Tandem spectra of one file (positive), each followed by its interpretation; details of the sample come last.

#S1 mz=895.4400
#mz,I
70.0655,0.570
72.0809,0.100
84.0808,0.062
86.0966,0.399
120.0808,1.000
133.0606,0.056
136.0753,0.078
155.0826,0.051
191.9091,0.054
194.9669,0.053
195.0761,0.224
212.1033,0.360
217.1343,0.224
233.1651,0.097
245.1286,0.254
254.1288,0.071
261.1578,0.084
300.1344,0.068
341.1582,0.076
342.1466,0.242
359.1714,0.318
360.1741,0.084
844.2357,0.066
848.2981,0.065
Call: Fragments with one fitting formula: 120.0808 C8H10N+, 86.0966 C5H12N+, 84.0808 C5H10N+, 72.0809 C4H10N+, 70.0655 C4H8N+. Commonly read as 120.0808 (phenylalanine immonium), 86.0966 (leucine or isoleucine immonium), 70.0655 (proline immonium), though other structures fit. Formula: undetermined. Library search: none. Observed at 2.9 min.

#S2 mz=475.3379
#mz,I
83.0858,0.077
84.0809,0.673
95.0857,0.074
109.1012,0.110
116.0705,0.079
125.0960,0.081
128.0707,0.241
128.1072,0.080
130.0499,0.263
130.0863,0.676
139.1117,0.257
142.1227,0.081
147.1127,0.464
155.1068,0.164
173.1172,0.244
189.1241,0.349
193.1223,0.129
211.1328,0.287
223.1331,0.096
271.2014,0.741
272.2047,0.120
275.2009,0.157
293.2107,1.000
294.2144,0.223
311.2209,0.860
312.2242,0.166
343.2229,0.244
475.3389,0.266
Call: Ion formula probably C24H47N2O7+. Confidence 0.59. Observed at 3.0 min.
Fragment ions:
475.3389 precursor
343.2229 C17H31N2O5+ (C7H16O2 lost)
311.2209 C18H31O4+ (C6H16N2O3 lost)
271.2014 C14H27N2O3+
223.1331 C13H19O3+
211.1328 C12H19O3+
193.1223 C12H17O2+
189.1241 C8H17N2O3+
173.1172 C9H17O3+
155.1068 C9H15O2+
147.1127 C6H15N2O2+
142.1227 C8H16NO+
139.1117 C9H15O+
130.0863 C6H12NO2+
130.0499 C5H8NO3+
128.1072 C7H14NO+
128.0707 C6H10NO2+
125.0960 C8H13O+
116.0705 C5H10NO2+
109.1012 C8H13+
95.0857 C7H11+
84.0809 C5H10N+
83.0858 C6H11+

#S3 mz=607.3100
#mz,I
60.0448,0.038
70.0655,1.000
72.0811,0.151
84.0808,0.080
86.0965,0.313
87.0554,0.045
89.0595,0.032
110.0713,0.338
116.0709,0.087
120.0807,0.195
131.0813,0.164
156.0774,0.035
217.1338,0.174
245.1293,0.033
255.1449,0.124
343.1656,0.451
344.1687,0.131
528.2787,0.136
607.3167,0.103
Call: Ion C33H43N4O7+, likely [M+H]+ of C33H42N4O7; structure open. A better scan would help confirm this. Confidence 0.84. Observed at 2.9 min.
Fragment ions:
607.3167 precursor
343.1656 C19H23N2O4+
217.1338 C13H17N2O+
131.0813 C5H11N2O2+
120.0807 C8H10N+
116.0709 C5H10NO2+
110.0713 C5H8N3+
87.0554 C3H7N2O+
86.0965 C5H12N+
84.0808 C5H10N+
72.0811 C4H10N+
70.0655 C4H8N+

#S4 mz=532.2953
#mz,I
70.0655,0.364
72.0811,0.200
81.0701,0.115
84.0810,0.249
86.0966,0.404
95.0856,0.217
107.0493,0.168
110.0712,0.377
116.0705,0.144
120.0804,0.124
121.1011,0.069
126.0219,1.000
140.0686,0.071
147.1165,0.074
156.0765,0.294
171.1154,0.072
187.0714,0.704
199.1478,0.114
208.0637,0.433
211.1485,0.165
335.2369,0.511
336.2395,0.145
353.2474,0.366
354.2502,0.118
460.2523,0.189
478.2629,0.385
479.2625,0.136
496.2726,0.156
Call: Ion C26H46NO8S+, likely [M+H]+ of C26H45NO8S; structure open. Confidence 0.88. Observed at 2.9 min.
Structure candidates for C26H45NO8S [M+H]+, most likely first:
CC(CCC(=O)NCCS(=O)(=O)O)C1CCC2(O)C3C(O)CC4CC(O)CC(O)C4(C)C3CCC12C (0.04)
CC(CCC(=O)NCCS(=O)(=O)O)C1CCC2C3C(O)C(O)C4CC(O)CCC4(C)C3CC(O)C12C (in silico) (0.03)
CC(CCC(=O)NCCS(=O)(=O)O)C1C(O)CC2C3C(O)C(O)C4CC(O)CCC4(C)C3CCC21C (in silico) (0.03)
not listed (0.90)
Fragment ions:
496.2726 C26H42NO6S+ (2 H2O lost)
478.2629 C26H40NO5S+ (3 H2O lost)
460.2523 C26H38NO4S+ (H8O4 lost)
353.2474 C24H33O2+ (C2H13NO6S lost)
335.2369 C24H31O+ (C2H15NO7S lost)
211.1485 C16H19+
208.0637 C7H14NO4S+
199.1478 C15H19+
147.1165 C11H15+
126.0219 C2H8NO3S+
120.0804 C8H10N+
116.0705 C5H10NO2+
107.0493 C7H7O+
95.0856 C7H11+
86.0966 C5H12N+
84.0810 C5H10N+
81.0701 C6H9+
72.0811 C4H10N+
70.0655 C4H8N+

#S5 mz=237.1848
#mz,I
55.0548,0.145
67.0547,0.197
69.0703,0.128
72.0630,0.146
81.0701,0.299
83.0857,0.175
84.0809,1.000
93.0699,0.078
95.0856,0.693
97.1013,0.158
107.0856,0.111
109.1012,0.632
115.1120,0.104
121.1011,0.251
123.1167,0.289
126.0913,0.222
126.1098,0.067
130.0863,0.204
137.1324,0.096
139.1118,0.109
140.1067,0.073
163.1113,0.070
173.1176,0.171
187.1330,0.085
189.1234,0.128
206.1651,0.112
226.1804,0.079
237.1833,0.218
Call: Fragments with one fitting formula: 137.1324 C10H17+, 123.1167 C9H15+, 109.1012 C8H13+, 107.0856 C8H11+, 97.1013 C7H13+, 95.0856 C7H11+, 93.0699 C7H9+, 83.0857 C6H11+, 81.0701 C6H9+, 69.0703 C5H9+, 67.0547 C5H7+, 55.0548 C4H7+. Formula: undetermined. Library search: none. Observed at 2.9 min.

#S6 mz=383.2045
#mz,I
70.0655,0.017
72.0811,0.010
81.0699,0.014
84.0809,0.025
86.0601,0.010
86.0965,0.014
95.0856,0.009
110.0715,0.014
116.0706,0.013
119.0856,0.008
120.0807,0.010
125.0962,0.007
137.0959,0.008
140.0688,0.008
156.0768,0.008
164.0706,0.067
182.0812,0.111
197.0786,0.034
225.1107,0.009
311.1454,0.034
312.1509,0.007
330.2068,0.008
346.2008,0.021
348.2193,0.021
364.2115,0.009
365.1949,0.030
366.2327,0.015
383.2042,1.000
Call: Losses from the precursor: H2O to 365.1949. Fragments with one fitting formula: 120.0807 C8H10N+, 119.0856 C9H11+, 116.0706 C5H10NO2+, 95.0856 C7H11+, 86.0965 C5H12N+, 86.0601 C4H8NO+, 84.0809 C5H10N+, 81.0699 C6H9+, 72.0811 C4H10N+, 70.0655 C4H8N+. Commonly read as 84.0809 (lysine or pipecolate immonium), 70.0655 (proline immonium), though other structures fit. Formula: undetermined. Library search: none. Observed at 2.9 min.

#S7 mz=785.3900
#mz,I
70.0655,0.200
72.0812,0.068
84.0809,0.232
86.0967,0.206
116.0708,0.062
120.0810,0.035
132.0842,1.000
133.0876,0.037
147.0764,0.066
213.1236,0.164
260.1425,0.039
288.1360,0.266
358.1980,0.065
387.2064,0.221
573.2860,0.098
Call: Fragments with one fitting formula: 116.0708 C5H10NO2+, 86.0967 C5H12N+, 84.0809 C5H10N+, 72.0812 C4H10N+, 70.0655 C4H8N+. Commonly read as 86.0967 (leucine or isoleucine immonium), 84.0809 (lysine or pipecolate immonium), 70.0655 (proline immonium), though other structures fit. Formula: undetermined. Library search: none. Observed at 3.0 min.

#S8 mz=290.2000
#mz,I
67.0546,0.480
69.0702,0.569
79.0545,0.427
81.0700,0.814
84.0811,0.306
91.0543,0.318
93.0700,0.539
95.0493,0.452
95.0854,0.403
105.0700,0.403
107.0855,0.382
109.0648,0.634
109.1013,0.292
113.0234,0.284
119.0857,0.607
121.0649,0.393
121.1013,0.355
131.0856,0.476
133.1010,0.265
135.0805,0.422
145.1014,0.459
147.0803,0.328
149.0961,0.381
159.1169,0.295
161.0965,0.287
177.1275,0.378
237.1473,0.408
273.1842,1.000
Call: Fragments with one fitting formula: 109.1013 C8H13+, 95.0854 C7H11+, 84.0811 C5H10N+, 81.0700 C6H9+, 79.0545 C6H7+, 69.0702 C5H9+, 67.0546 C5H7+. Commonly read as 84.0811 (lysine or pipecolate immonium), though other structures fit. Formula: undetermined. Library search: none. Observed at 3.0 min.

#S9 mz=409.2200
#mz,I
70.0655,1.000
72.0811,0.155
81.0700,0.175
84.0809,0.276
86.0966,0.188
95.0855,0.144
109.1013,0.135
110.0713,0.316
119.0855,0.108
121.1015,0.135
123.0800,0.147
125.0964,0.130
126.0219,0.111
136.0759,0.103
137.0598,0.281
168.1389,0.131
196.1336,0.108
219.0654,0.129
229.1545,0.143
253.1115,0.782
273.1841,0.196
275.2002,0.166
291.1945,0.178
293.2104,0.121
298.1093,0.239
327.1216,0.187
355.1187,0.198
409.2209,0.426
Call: Fragments with one fitting formula: 168.1389 C10H18NO+, 119.0855 C9H11+, 109.1013 C8H13+, 95.0855 C7H11+, 86.0966 C5H12N+, 84.0809 C5H10N+, 81.0700 C6H9+, 72.0811 C4H10N+, 70.0655 C4H8N+. Commonly read as 86.0966 (leucine or isoleucine immonium), 84.0809 (lysine or pipecolate immonium), 70.0655 (proline immonium), though other structures fit. Formula: undetermined. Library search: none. Observed at 2.9 min.

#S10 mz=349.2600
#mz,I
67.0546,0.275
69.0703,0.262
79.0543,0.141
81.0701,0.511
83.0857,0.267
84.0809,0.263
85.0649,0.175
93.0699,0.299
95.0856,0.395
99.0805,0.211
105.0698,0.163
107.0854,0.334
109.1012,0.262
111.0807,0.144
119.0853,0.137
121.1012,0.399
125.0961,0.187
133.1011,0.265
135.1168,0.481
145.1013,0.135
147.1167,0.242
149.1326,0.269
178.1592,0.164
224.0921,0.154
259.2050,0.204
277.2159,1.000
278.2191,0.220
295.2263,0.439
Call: Fragments with one fitting formula: 149.1326 C11H17+, 147.1167 C11H15+, 145.1013 C11H13+, 135.1168 C10H15+, 133.1011 C10H13+, 119.0853 C9H11+, 109.1012 C8H13+, 107.0854 C8H11+, 105.0698 C8H9+, 95.0856 C7H11+, 93.0699 C7H9+, 84.0809 C5H10N+, 83.0857 C6H11+, 81.0701 C6H9+, 79.0543 C6H7+, 69.0703 C5H9+, 67.0546 C5H7+. Commonly read as 84.0809 (lysine or pipecolate immonium), though other structures fit. Ranked ion formulas (unconfirmed): C19H33N4O2+ (score 0.15, explains 96%). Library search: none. Observed at 2.9 min.

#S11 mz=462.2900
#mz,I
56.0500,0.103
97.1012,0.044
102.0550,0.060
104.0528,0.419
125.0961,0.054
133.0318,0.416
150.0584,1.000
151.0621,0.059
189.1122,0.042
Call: Ion formula probably C23H44NO6S+. Confidence 0.72. Observed at 2.9 min.
Fragment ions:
189.1122 C9H17O4+
150.0584 C5H12NO2S+
133.0318 C5H9O2S+
125.0961 C8H13O+
104.0528 C4H10NS+
102.0550 C4H8NO2+
97.1012 C7H13+
56.0500 C3H6N+

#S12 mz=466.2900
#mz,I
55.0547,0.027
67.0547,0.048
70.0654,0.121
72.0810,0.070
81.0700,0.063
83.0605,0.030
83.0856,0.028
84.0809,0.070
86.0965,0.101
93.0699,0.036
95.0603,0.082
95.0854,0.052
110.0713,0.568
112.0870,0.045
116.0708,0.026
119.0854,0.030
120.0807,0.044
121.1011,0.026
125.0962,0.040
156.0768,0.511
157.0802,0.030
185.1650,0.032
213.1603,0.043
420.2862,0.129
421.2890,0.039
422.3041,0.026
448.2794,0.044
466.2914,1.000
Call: Ion formula probably C24H40N3O6+. Confidence 0.53. Observed at 2.9 min.
Fragment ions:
466.2914 precursor
448.2794 C24H38N3O5+ (H2O lost)
422.3041 C23H40N3O4+ (CO2 lost)
420.2862 C23H38N3O4+ (CH2O2 lost)
213.1603 C11H21N2O2+
185.1650 C10H21N2O+
156.0768 C6H10N3O2+
125.0962 C8H13O+
120.0807 C8H10N+
119.0854 C9H11+
116.0708 C5H10NO2+
112.0870 C5H10N3+
110.0713 C5H8N3+
95.0854 C7H11+
95.0603 C5H7N2+
93.0699 C7H9+
86.0965 C5H12N+
84.0809 C5H10N+
83.0856 C6H11+
83.0605 C4H7N2+
81.0700 C6H9+
72.0810 C4H10N+
70.0654 C4H8N+
67.0547 C5H7+
55.0547 C4H7+

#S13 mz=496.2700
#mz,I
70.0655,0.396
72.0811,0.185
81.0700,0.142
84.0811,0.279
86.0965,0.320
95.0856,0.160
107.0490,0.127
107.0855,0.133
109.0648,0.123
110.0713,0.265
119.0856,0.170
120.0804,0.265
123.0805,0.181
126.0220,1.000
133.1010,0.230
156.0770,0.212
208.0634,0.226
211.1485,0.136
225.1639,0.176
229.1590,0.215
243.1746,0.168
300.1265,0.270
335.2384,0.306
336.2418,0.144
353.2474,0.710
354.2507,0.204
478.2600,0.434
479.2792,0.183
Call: The ion is C26H42NO6S+. A better scan would help confirm this. Confidence 0.90. Observed at 2.9 min.
Fragment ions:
478.2600 C26H40NO5S+ (H2O lost)
353.2474 C24H33O2+ (C2H9NO4S lost)
300.1265 C14H22NO4S+ (C12H20O2 lost)
243.1746 C17H23O+
229.1590 C16H21O+
225.1639 C17H21+
211.1485 C16H19+
208.0634 C7H14NO4S+
133.1010 C10H13+
126.0220 C2H8NO3S+
123.0805 C8H11O+
120.0804 C8H10N+
119.0856 C9H11+
109.0648 C7H9O+
107.0855 C8H11+
107.0490 C7H7O+
95.0856 C7H11+
86.0965 C5H12N+
84.0811 C5H10N+
81.0700 C6H9+
72.0811 C4H10N+
70.0655 C4H8N+

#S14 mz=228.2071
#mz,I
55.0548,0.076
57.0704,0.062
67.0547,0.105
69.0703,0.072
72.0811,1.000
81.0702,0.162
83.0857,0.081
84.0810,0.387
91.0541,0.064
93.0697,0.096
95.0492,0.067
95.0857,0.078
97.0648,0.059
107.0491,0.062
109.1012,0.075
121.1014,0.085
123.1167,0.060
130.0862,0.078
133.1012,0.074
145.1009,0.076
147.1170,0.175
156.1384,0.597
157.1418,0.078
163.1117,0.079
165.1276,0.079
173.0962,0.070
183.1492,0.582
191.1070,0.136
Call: The ion is C12H26N3O+. A better scan would help confirm this. Confidence 0.94. Observed at 2.9 min.
Fragment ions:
183.1492 C10H19N2O+ (C2H7N lost)
156.1384 C9H18NO+ (C3H8N2 lost)
123.1167 C9H15+ (C3H11N3O lost)
109.1012 C8H13+ (C4H13N3O lost)
107.0491 C7H7O+ (C5H19N3 lost)
97.0648 C6H9O+ (C6H17N3 lost)
95.0857 C7H11+ (C5H15N3O lost)
95.0492 C6H7O+ (C6H19N3 lost)
93.0697 C7H9+ (C5H17N3O lost)
91.0541 C7H7+ (C5H19N3O lost)
84.0810 C5H10N+ (C7H16N2O lost)
83.0857 C6H11+ (C6H15N3O lost)
81.0702 C6H9+ (C6H17N3O lost)
72.0811 C4H10N+ (C8H16N2O lost)
69.0703 C5H9+ (C7H17N3O lost)
67.0547 C5H7+ (C7H19N3O lost)
57.0704 C4H9+ (C8H17N3O lost)
55.0548 C4H7+ (C8H19N3O lost)

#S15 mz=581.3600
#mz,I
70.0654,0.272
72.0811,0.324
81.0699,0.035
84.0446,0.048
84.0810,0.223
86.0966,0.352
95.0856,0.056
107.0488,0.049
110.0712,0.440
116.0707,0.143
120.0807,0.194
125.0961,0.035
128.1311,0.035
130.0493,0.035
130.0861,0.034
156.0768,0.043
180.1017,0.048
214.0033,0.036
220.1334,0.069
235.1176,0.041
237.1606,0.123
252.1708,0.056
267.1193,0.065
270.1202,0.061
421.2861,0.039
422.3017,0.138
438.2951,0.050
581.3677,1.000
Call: Fragments with one fitting formula: 130.0493 C5H8NO3+, 120.0807 C8H10N+, 116.0707 C5H10NO2+, 95.0856 C7H11+, 86.0966 C5H12N+, 84.0810 C5H10N+, 84.0446 C4H6NO+, 81.0699 C6H9+, 72.0811 C4H10N+, 70.0654 C4H8N+. Commonly read as 120.0807 (phenylalanine immonium), 86.0966 (leucine or isoleucine immonium), 84.0810 (lysine or pipecolate immonium), though other structures fit. Formula: undetermined. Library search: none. Observed at 2.9 min.

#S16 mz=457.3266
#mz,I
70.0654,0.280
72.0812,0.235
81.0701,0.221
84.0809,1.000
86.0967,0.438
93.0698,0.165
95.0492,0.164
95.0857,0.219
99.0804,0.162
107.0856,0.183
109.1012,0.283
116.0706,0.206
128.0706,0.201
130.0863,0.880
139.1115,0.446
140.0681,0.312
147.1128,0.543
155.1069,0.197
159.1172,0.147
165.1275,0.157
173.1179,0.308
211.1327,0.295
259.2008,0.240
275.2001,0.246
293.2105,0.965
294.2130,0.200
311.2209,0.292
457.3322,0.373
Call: Ion formula probably C24H45N2O6+. Confidence 0.56. Observed at 2.9 min.
Fragment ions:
457.3322 precursor
311.2209 C18H31O4+ (C6H14N2O2 lost)
293.2105 C18H29O3+ (C6H16N2O3 lost)
259.2008 C13H27N2O3+ (C11H18O3 lost)
211.1327 C12H19O3+
173.1179 C9H17O3+
165.1275 C11H17O+
159.1172 C12H15+
155.1069 C9H15O2+
147.1128 C6H15N2O2+
139.1115 C9H15O+
130.0863 C6H12NO2+
128.0706 C6H10NO2+
116.0706 C5H10NO2+
109.1012 C8H13+
107.0856 C8H11+
99.0804 C6H11O+
95.0857 C7H11+
95.0492 C6H7O+
93.0698 C7H9+
86.0967 C5H12N+
84.0809 C5H10N+
81.0701 C6H9+
72.0812 C4H10N+
70.0654 C4H8N+

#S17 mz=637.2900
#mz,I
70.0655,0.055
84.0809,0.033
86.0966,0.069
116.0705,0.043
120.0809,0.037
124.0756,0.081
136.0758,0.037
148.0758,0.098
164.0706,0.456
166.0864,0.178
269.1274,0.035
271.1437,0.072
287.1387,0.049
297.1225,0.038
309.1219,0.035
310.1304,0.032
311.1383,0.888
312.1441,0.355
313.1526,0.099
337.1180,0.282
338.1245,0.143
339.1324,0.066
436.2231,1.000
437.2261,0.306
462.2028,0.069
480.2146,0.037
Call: Ion C33H41N4O9+, likely [M+H]+ of C33H40N4O9; structure open. Confidence 0.77. Observed at 2.9 min.
Fragment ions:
462.2028 C26H28N3O5+ (C7H13NO4 lost)
436.2231 C25H30N3O4+
338.1245 C16H20NO7+
337.1180 C19H17N2O4+
311.1383 C18H19N2O3+
287.1387 C16H19N2O3+
271.1437 C16H19N2O2+
166.0864 C9H12NO2+
164.0706 C9H10NO2+
148.0758 C9H10NO+
124.0756 C7H10NO+
116.0705 C5H10NO2+
86.0966 C5H12N+
70.0655 C4H8N+

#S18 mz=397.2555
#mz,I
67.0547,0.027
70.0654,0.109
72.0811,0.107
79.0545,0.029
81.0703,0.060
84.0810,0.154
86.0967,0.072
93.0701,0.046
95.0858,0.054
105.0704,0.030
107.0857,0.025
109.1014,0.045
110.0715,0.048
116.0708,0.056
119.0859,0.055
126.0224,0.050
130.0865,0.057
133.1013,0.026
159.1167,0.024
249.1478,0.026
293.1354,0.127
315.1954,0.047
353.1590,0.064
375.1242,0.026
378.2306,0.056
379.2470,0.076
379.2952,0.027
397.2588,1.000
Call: Ion formula probably C18H33N6O4+. This spectrum alone may not be enough to confirm it. Confidence 0.69. Observed at 2.9 min.
Fragment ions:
397.2588 precursor
379.2470 C18H31N6O3+ (H2O lost)
293.1354 C14H19N3O4+•
159.1167 C12H15+
133.1013 C10H13+
130.0865 C6H12NO2+
119.0859 C9H11+
116.0708 C5H10NO2+
110.0715 C5H8N3+
109.1014 C8H13+
107.0857 C8H11+
105.0704 C8H9+
95.0858 C7H11+
93.0701 C7H9+
86.0967 C5H12N+
84.0810 C5H10N+
81.0703 C6H9+
79.0545 C6H7+
72.0811 C4H10N+
70.0654 C4H8N+
67.0547 C5H7+

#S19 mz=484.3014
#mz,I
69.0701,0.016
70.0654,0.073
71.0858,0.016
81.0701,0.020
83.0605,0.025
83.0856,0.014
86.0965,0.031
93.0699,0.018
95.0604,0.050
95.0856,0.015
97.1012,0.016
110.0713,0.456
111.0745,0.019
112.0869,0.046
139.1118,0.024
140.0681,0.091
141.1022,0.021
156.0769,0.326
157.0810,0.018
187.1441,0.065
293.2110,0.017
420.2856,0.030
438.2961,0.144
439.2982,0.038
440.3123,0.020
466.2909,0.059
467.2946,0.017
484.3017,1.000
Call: Ion formula probably C24H42N3O7+. Likely class: Carboxylic acids and derivatives. A better scan would help confirm this. Confidence 0.81. Observed at 2.9 min.
Fragment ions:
484.3017 precursor
466.2909 C24H40N3O6+ (H2O lost)
440.3123 C23H42N3O5+ (CO2 lost)
438.2961 C23H40N3O5+ (CH2O2 lost)
420.2856 C23H38N3O4+ (CH2O2 + H2O lost)
187.1441 C9H19N2O2+
156.0769 C6H10N3O2+
141.1022 C7H13N2O+
139.1118 C9H15O+
112.0869 C5H10N3+
110.0713 C5H8N3+
95.0604 C5H7N2+
86.0965 C5H12N+
83.0605 C4H7N2+
81.0701 C6H9+
70.0654 C4H8N+

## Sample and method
Organism or sample type: Mus musculus
MS platform: Q Exactive
Study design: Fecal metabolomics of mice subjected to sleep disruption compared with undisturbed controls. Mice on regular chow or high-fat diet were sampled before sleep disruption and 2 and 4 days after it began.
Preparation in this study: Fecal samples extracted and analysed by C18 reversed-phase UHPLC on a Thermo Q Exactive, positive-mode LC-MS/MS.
Latitude and longitude as deposited: 42.06 N, 87.67 W
Medium: regular chow diet
Strain: C57BL/6N
Treatment: sleep disruption
Method: C18 RP UHPLC, Q Exactive, positive mode
Material: feces
Time: before sleep disruption
Project: ONR MouseStudy
